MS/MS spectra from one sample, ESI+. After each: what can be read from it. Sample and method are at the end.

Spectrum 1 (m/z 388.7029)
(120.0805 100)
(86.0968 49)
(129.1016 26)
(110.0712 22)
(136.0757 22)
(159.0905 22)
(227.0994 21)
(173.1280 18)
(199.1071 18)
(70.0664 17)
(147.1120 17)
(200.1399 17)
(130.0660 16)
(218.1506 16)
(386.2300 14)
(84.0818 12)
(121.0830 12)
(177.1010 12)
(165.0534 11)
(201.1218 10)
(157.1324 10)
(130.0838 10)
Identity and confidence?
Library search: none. No confident formula. Fragments with one fitting formula: 136.0757 C8H10NO+, 110.0712 C5H8N3+, 86.0968 C5H12N+. Retention 170 s.

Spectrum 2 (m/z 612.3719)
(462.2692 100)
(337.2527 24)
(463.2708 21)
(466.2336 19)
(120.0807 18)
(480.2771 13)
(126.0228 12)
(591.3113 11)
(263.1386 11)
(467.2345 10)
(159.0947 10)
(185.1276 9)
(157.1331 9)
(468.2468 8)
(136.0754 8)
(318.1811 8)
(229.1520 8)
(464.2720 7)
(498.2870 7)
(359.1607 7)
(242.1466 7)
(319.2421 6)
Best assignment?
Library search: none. No confident formula. Fragments with one fitting formula: 157.1331 C8H17N2O+, 136.0754 C8H10NO+. Retention 234 s.

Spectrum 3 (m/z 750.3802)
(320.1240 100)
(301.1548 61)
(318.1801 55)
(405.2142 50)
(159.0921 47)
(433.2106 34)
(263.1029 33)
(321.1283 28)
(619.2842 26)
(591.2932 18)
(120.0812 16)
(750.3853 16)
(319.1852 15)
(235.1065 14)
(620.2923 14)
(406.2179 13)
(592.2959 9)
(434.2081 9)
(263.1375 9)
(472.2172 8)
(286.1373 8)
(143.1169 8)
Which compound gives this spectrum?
C38H52N7O9+; most likely C38H51N7O9 as [M+H]+. No structure assigned. Likely class: Polypeptides. Retention 262 s.
Fragment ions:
159.0921 C10H11N2+
235.1065 C10H13N5O2+•
301.1548 C17H21N2O3+
320.1240 C15H18N3O5+
434.2081 C25H28N3O4+
472.2172 C23H30N5O6+
750.3853 C38H52N7O9+ precursor

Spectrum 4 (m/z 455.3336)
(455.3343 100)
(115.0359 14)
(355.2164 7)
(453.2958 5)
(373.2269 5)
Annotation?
Best ion formula, uncertain: C24H48NaO6+. This scan alone may not settle the call. Retention 436 s.

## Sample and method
Species: Mus musculus
Acquired on: impact
Run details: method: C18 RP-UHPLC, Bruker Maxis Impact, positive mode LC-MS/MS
